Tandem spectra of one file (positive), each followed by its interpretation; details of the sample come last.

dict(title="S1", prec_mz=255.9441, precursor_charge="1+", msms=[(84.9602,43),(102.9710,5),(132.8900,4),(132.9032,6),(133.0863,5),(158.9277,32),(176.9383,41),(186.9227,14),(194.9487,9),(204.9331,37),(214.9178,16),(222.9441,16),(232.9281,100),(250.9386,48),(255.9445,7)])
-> Likely inorganic or metal-containing ion. Retention 9.6 min.

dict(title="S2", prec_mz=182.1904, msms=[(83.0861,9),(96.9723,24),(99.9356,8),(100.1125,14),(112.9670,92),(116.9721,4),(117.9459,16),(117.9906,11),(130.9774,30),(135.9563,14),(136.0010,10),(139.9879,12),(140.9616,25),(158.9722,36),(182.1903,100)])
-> Ion formula probably C12H24N+. Some main peaks are unassigned, so the spectrum may be mixed. Retention 9.6 min.

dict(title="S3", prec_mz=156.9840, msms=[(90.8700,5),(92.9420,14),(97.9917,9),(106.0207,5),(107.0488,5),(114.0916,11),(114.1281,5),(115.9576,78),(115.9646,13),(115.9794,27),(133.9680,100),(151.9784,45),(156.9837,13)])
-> Likely inorganic or metal-containing ion. Retention 9.6 min.

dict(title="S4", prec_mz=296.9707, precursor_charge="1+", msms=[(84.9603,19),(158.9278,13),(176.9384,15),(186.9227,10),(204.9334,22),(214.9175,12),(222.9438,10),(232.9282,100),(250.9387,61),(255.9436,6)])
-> Likely inorganic or metal-containing ion. Retention 9.6 min.

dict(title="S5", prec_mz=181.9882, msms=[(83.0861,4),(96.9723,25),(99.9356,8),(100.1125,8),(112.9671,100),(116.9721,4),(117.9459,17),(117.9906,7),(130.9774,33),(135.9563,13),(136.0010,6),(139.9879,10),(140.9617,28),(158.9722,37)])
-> Likely inorganic or metal-containing ion. Retention 9.6 min.

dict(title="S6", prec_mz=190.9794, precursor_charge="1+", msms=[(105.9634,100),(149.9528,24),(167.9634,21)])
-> Likely inorganic or metal-containing ion. Retention 9.6 min.

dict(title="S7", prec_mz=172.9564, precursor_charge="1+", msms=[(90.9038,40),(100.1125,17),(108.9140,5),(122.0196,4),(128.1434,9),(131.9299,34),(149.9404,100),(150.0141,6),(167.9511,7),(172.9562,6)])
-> Likely iron adduct ion: FeC4H6N2Cl+. Retention 9.6 min.

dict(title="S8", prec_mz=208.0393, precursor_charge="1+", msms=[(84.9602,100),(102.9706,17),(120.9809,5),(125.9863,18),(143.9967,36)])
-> Likely calcium adduct ion: CaC7H10N3O2+. Retention 9.7 min.

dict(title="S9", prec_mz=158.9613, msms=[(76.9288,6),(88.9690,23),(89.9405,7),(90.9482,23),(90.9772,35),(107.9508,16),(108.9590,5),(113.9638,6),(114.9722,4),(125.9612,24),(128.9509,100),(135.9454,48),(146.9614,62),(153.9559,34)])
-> Likely inorganic or metal-containing ion. Retention 10.0 min.

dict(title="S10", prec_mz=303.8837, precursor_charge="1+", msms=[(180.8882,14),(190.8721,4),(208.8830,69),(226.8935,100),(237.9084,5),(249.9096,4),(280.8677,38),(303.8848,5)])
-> Likely inorganic or metal-containing ion. Retention 10.0 min.

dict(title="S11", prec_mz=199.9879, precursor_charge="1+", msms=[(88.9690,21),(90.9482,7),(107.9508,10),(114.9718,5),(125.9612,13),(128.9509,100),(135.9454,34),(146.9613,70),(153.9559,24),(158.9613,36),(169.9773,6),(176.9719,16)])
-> Likely inorganic or metal-containing ion. Retention 10.1 min.

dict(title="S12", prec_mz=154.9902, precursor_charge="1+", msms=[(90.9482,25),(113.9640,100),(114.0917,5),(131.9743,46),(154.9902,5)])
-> Likely iron adduct ion: FeC4H7N2O+. Retention 10.1 min.

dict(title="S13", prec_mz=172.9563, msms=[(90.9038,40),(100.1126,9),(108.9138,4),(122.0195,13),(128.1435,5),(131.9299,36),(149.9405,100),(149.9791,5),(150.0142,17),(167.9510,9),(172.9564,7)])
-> Likely inorganic or metal-containing ion. Retention 10.2 min.

dict(title="S14", prec_mz=313.2371, msms=[(80.9486,16),(81.0706,22,"C6H9+"),(85.1018,47,"C6H13+"),(93.0703,17,"C7H9+"),(95.0860,35,"C7H11+"),(113.0964,64,"C7H13O+"),(121.1012,37,"C9H13+"),(139.1119,20,"C9H15O+"),(147.1166,18,"C11H15+"),(149.0954,13,"C10H13O+"),(155.1065,15,"C9H15O2+"),(165.1277,20,"C11H17O+"),(185.1170,12,"C10H17O3+"),(266.0803,13),(267.0844,100),(277.2161,36,"C18H29O2+ (loss of 2 H2O)"),(285.0947,72),(295.2267,61,"C18H31O3+ (loss of H2O)")])
-> Ion formula C18H33O4+; adduct and structure open. Retention 10.2 min.
Ranked candidates for C18H32O4 [M+H]+: 10,12-dioxooctadecanoic acid, CCCCCCC(=O)CC(=O)CCCCCCCCC(=O)O, p=0.13; none of these, p=0.87

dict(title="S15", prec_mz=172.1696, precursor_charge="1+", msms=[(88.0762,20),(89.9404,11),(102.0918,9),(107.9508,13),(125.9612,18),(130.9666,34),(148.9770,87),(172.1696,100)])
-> C10H22NO+; most likely C10H21NO as [M+H]+. No structure assigned. Some main peaks are unassigned, so the spectrum may be mixed. Retention 10.3 min.

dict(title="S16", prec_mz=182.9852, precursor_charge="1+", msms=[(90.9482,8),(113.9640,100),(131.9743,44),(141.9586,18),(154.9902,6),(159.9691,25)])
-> Likely inorganic or metal-containing ion. Retention 10.4 min.

dict(title="S17", prec_mz=311.1852, msms=[(153.0545,7,"C8H9O3+"),(156.0114,5),(156.0768,5),(181.0496,5,"C9H9O4+"),(191.1066,5,"C12H15O2+"),(209.1172,100,"C12H17O3+"),(237.1121,78,"C13H17O4+ (loss of C4H10O)"),(255.1226,15,"C13H19O5+ (loss of C4H8)"),(293.1751,7,"C17H25O4+ (loss of H2O)"),(311.1857,6,"precursor")])
-> C17H27O5+; most likely C17H26O5 as [M+H]+. No structure assigned. Retention 10.4 min.

dict(title="S18", prec_mz=390.0787, precursor_charge="1+", msms=[(92.0501,8,"C6H6N+"),(108.0448,21,"C6H6NO+"),(156.0114,32),(233.0586,11,"C11H10ClN4+"),(234.0669,3,"C14H8N3O+"),(235.0745,81,"C11H12ClN4+"),(297.0204,7,"C11H10ClN4O2S+ (loss of C6H7N)"),(315.0309,14),(324.1007,9,"C17H15ClN5+ (loss of H2O2S)"),(390.0786,100,"precursor")])
-> Ion formula probably C17H17ClN5O2S+. Retention 10.5 min.

dict(title="S19", prec_mz=353.1861, precursor_charge="1+", msms=[(268.0969,100,"C16H14NO3+ (loss of C5H11N)"),(286.1074,45),(353.1857,10,"precursor")])
-> C21H25N2O3+; most likely C21H24N2O3 as [M+H]+. No structure assigned. Retention 10.6 min.
Ranked candidates for C21H24N2O3 [M+H]+: methyl 4-[[4-(piperidin-1-ylmethyl)benzoyl]amino]benzoate, COC(=O)c1ccc(NC(=O)c2ccc(CN3CCCCC3)cc2)cc1, p=0.06; methyl 4-[[3-(piperidin-1-ylmethyl)benzoyl]amino]benzoate, COC(=O)c1ccc(NC(=O)c2cccc(CN3CCCCC3)c2)cc1, p=0.04; none of these, p=0.90

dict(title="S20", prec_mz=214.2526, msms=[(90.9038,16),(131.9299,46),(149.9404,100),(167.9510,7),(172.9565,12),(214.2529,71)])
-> Ion formula probably C14H32N+. Some main peaks are unassigned, so the spectrum may be mixed. Retention 10.6 min.

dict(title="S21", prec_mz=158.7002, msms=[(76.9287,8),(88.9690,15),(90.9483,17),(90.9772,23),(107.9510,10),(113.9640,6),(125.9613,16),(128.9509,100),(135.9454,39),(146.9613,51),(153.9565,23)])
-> Likely inorganic or metal-containing ion. Retention 10.6 min.

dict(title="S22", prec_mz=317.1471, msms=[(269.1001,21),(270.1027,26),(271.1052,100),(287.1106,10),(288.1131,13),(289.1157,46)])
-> Mass differences fit C2H4 to 289.1157, C2H6O to 271.1052. No formula scored well. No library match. Retention 10.7 min.

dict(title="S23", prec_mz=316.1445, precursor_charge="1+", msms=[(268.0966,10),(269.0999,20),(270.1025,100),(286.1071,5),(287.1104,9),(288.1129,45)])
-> Mass differences fit C2H4 to 288.1129, C2H6O to 270.1025. Ranked ion formulas (unconfirmed): C20H18N3O+, score 0.74. The first would be C20H17N3O as [M+H]+. Assuming C20H18N3O+: main product ions: 288.1129 C18H14N3O+, 270.1025 C18H12N3+. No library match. Retention 10.7 min.

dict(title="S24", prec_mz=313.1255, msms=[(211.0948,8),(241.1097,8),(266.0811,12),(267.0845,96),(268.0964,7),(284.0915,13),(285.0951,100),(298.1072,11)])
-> Mass differences fit C2H4 to 285.0951, C2H6O to 267.0845. Ranked ion formulas (unconfirmed): C19H21O2S+, score 0.58; C13H22NaO7+, score 0.28. The first would be C19H20O2S as [M+H]+. Assuming C19H21O2S+: peaks explained: 285.0951 C17H17O2S+, 267.0845 C17H15OS+. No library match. Retention 10.7 min.

dict(title="S25", prec_mz=252.0784, msms=[(103.0393,5),(105.0339,3,"C7H5O+"),(188.1069,4,"C12H14NO+ (loss of CHClO)"),(189.1149,21,"C12H15NO+•"),(196.0513,7),(216.1021,17,"C13H14NO2+ (loss of HCl)"),(217.1097,61,"C13H15NO2+•"),(224.0477,3,"C11H11ClNO2+ (loss of C2H4)"),(224.0836,32,"C12H15ClNO+ (loss of CO)"),(252.0786,100,"precursor")])
-> Ion formula probably C13H15ClNO2+. Retention 10.8 min.

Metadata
Mass spectrometer: Q Exactive
Preparation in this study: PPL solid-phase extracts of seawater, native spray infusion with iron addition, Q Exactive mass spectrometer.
Method: native spray with iron addition, Q Exactive
Run type: pooled QC
Title: CCE 2017 Functional Metabolomics (Native Spray - Iron Addition)
Keywords: DOM, Ocean, Siderophores
